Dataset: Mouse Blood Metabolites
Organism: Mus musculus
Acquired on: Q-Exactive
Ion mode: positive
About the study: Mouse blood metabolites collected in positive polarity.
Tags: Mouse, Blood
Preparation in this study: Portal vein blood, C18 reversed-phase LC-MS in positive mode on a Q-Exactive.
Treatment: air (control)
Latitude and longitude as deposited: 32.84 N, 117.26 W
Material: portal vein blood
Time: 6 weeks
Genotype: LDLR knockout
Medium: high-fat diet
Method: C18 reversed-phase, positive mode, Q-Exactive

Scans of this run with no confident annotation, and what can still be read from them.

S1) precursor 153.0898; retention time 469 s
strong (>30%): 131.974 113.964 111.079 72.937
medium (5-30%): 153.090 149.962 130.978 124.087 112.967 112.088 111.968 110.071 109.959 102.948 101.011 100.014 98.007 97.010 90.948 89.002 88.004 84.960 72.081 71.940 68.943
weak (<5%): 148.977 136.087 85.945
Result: Losses from the precursor: C2H2O to 111.079. Fragments with one fitting formula: 72.081 C4H10N+.

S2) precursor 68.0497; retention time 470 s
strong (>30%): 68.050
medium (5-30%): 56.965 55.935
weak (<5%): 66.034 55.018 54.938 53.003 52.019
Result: Ion formula C4H6N+; adduct and structure open. A better scan would help confirm this.

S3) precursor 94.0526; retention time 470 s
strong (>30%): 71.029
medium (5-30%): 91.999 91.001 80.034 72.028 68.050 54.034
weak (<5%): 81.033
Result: Fragments with one fitting formula: 54.034 C3H4N+.

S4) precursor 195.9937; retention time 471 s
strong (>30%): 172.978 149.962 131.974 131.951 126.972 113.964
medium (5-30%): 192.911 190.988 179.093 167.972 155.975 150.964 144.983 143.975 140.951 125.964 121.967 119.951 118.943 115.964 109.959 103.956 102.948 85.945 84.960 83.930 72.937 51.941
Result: Reads as inorganic or metal-containing ion.

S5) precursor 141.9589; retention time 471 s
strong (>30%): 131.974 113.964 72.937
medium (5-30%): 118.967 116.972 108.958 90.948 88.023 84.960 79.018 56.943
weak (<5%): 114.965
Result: Reads as inorganic or metal-containing ion.

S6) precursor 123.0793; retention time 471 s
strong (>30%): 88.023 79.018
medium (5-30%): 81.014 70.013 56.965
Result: Likely formula C8H10O ([M+H]+, ion C8H11O+).
Assigned peaks: m/z 79.018 C5H3O+ loss of C3H8
Possible structures for C8H10O [M+H]+ (probability): 4-Methylbenzyl alcohol, Cc1ccc(CO)cc1, p=0.08; Benzyl methyl ether, COCc1ccccc1, p=0.06; 7-methylidenebicyclo[2.2.1]heptan-2-one, C=C1C2CCC1C(=O)C2, p=0.05; 2-methoxybicyclo[2.2.1]hepta-2,5-diene, COC1=CC2C=CC1C2, p=0.04; other, p=0.77

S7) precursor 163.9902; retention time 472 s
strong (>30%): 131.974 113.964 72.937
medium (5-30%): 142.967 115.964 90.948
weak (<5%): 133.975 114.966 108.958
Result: Reads as inorganic or metal-containing ion.

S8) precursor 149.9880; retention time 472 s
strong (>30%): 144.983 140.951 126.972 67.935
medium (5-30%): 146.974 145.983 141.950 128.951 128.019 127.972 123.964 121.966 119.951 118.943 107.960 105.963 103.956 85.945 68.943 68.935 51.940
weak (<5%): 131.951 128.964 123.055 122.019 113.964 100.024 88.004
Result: Reads as inorganic or metal-containing ion.
